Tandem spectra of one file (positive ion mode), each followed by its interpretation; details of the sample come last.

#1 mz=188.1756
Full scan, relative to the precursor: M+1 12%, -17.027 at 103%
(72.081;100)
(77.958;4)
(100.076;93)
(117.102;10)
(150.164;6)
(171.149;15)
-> [M+H]+ of C9H21N3O; probably N8-Acetylspermidine, CC(=O)NCCCCNCCCN or a near isomer. Class: Carboximidic acids and derivatives. RT = 2.7 min CE 40.
Structure candidates for C9H21N3O [M+H]+, most likely first: N1-Acetylspermidine, CC(=O)NCCCNCCCCN: 0.30; N8-Acetylspermidine, CC(=O)NCCCCNCCCN: 0.06; none of these: 0.64
Assigned peaks: 171.149 = C9H19N2O+ (NH3 lost); 117.102 = C5H13N2O+ (C4H9N lost); 100.076 = C5H10NO+ (C4H12N2 lost); 72.081 = C4H10N+ (C5H12N2O lost)

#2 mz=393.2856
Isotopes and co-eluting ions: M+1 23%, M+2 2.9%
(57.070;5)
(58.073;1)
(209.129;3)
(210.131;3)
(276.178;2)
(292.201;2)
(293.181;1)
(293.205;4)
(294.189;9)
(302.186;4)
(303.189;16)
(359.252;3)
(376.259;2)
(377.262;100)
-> Ion C21H37N4O3+, likely [M+NH4]+ of C21H33N3O3; structure open. Some main peaks are unassigned, so the spectrum may be mixed. RT = 2.9 min CE 40.

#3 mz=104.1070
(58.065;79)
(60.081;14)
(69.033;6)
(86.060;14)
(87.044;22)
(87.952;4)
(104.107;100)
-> Tentatively Choline, C[N+](C)(C)CCO (C5H14NO, [M]+). Class: Organonitrogen compounds. RT = 2.9 min CE 40.
Structure candidates for C5H14NO [M]+, most likely first: Choline, C[N+](C)(C)CCO: 0.58; none of these: 0.42
Assigned peaks: 104.107 = C5H14NO+ (precursor); 60.081 = C3H10N+ (C2H4O lost); 58.065 = C3H8N+ (C2H6O lost)

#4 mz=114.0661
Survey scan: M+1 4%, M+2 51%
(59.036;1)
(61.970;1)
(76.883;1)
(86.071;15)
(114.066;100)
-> Ion C4H8N3O+, likely [M+H]+ of C4H7N3O; structure open. RT = 2.8 min CE 40.
Structure candidates for C4H7N3O [M+H]+, most likely first: Creatinine, CN1CC(=O)NC1=N: 0.11; none of these: 0.89
Assigned peaks: 114.066 = C4H8N3O+ (precursor); 86.071 = C3H8N3+ (CO lost)

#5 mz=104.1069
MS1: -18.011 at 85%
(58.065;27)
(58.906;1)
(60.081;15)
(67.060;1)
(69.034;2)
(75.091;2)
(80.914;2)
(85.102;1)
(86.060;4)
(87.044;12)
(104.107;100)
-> Tentatively Choline, C[N+](C)(C)CCO (C5H14NO, [M]+). Class: Organonitrogen compounds. RT = 2.7 min CE 40.
Structure candidates for C5H14NO [M]+, most likely first: Choline, C[N+](C)(C)CCO: 0.58; none of these: 0.42
Assigned peaks: 104.107 = C5H14NO+ (precursor); 60.081 = C3H10N+ (C2H4O lost); 58.065 = C3H8N+ (C2H6O lost)

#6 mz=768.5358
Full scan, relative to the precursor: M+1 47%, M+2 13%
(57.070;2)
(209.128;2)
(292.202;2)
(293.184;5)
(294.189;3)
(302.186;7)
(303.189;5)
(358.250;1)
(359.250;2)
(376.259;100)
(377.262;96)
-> Tentatively CC(C)(C)C(=O)Nc1cc(NC(=O)C(C)(C)C)cc(NC(=O)C(C)(C)C)c1 (C21H33N3O3, [2M+NH4]+). Another ion of the same compound would help confirm this. RT = 2.9 min CE 40.
Assigned peaks: 376.259 = C21H34N3O3+; 302.186 = C17H24N3O2+

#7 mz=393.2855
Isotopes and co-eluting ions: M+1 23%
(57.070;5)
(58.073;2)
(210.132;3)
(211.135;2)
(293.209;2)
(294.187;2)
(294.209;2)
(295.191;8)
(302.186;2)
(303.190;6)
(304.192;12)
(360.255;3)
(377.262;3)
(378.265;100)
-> Best ion formula, uncertain: C21H37N4O3+. Another ion of the same compound would help confirm this. RT = 3.0 min CE 40.

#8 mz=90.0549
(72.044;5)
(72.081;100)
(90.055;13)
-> Ion formula C3H8NO2+; adduct and structure open. Some main peaks are unassigned, so the spectrum may be mixed. RT = 3.0 min CE 40.

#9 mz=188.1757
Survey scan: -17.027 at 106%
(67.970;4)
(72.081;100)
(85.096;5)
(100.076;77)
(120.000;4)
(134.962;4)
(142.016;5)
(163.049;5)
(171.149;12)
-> [M+H]+ of C9H21N3O; a weak lead is N8-Acetylspermidine, CC(=O)NCCCCNCCCN or something close to it. RT = 2.9 min CE 40.
Structure candidates for C9H21N3O [M+H]+, most likely first: N1-Acetylspermidine, CC(=O)NCCCNCCCCN: 0.30; N8-Acetylspermidine, CC(=O)NCCCCNCCCN: 0.06; none of these: 0.64
Assigned peaks: 171.149 = C9H19N2O+ (NH3 lost); 100.076 = C5H10NO+ (C4H12N2 lost); 72.081 = C4H10N+ (C5H12N2O lost)

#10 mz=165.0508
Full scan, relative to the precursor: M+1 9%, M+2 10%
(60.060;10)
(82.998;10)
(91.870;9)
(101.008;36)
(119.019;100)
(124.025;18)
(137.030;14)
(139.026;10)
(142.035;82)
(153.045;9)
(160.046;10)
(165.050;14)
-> Probably not a sample metabolite as such: magnesium adduct ion, MgC6H9N2O2+. RT = 2.6 min CE 40.

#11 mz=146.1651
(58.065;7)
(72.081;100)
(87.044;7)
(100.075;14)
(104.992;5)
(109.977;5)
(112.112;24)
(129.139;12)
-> [M+H]+ of C7H19N3; probably spermidine, NCCCCNCCCN or a near isomer. Class: Organonitrogen compounds. RT = 2.9 min CE 40.
Structure candidates for C7H19N3 [M+H]+, most likely first: spermidine, NCCCCNCCCN: 0.44; none of these: 0.56
Assigned peaks: 129.139 = C7H17N2+ (NH3 lost); 72.081 = C4H10N+ (C3H10N2 lost); 58.065 = C3H8N+ (C4H12N2 lost)

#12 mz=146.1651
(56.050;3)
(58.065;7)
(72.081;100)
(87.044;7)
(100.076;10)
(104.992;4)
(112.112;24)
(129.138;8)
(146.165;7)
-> [M+H]+ of C7H19N3; probably spermidine, NCCCCNCCCN or a near isomer. Class: Organonitrogen compounds. RT = 2.7 min CE 40.
Structure candidates for C7H19N3 [M+H]+, most likely first: spermidine, NCCCCNCCCN: 0.45; none of these: 0.55
Assigned peaks: 146.165 = C7H20N3+ (precursor); 129.138 = C7H17N2+ (NH3 lost); 72.081 = C4H10N+ (C3H10N2 lost); 58.065 = C3H8N+ (C4H12N2 lost)

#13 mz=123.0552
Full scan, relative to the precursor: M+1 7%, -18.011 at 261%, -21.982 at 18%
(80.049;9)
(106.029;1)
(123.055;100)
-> [M+H]+ of C6H6N2O, probably Nicotinamide, NC(=O)c1cccnc1. RT = 2.7 min CE 40.
Structure candidates for C6H6N2O [M+H]+, most likely first: Nicotinamide, NC(=O)c1cccnc1: 0.89; none of these: 0.11
Assigned peaks: 123.055 = C6H7N2O+ (precursor); 106.029 = C6H4NO+ (NH3 lost); 80.049 = C5H6N+ (HNCO lost)

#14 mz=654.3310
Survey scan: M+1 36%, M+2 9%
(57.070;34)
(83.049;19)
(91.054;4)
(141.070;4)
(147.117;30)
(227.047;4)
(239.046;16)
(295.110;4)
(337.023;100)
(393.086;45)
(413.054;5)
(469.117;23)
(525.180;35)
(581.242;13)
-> Best ion formula, uncertain: C33H54NO8P2+. RT = 2.7 min CE 40.
Structure candidates for C33H50O8P2 [M+NH4]+, most likely first: CC(C)(C)c1ccc(OP2(=O)OCC3(CO2)COP(=O)(Oc2ccc(C(C)(C)C)cc2C(C)(C)C)OC3)c(C(C)(C)C)c1: 0.35; none of these: 0.65
Assigned peaks: 581.242 = C29H43O8P2+ (C4H11N lost); 525.180 = C25H35O8P2+ (C8H19N lost); 469.117 = C21H27O8P2+ (C12H27N lost); 413.054 = C17H19O8P2+; 393.086 = C15H23O8P2+; 337.023 = C11H15O8P2+; 239.046 = C11H12O4P+; 147.117 = C11H15+; 83.049 = C5H7O+; 57.070 = C4H9+

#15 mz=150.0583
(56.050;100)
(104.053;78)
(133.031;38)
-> Ion C5H12NO2S+, likely [M+H]+ of C5H11NO2S; structure open. Class: Carboxylic acids and derivatives. RT = 2.8 min CE 40.
Structure candidates for C5H11NO2S [M+H]+, most likely first: Methionine, CSCCC(N)C(=O)O: 0.41; 1-(2-aminoethylsulfanyl)ethyl formate, CC(OC=O)SCCN: 0.05; none of these: 0.54
Assigned peaks: 133.031 = C5H9O2S+ (NH3 lost); 104.053 = C4H10NS+ (CH2O2 lost); 56.050 = C3H6N+ (C2H6O2S lost)

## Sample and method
Source: Homo sapiens
Acquired on: Thermo Q Exactive Plus Orbitrap
Clinical group: glioblastoma
Material: tumor-infiltrating myeloid cells
This injection: chromatography: HILIC; Water''s Xbridge amide (100 x 3mm, 3.5 um); treatment: Tumor
Study: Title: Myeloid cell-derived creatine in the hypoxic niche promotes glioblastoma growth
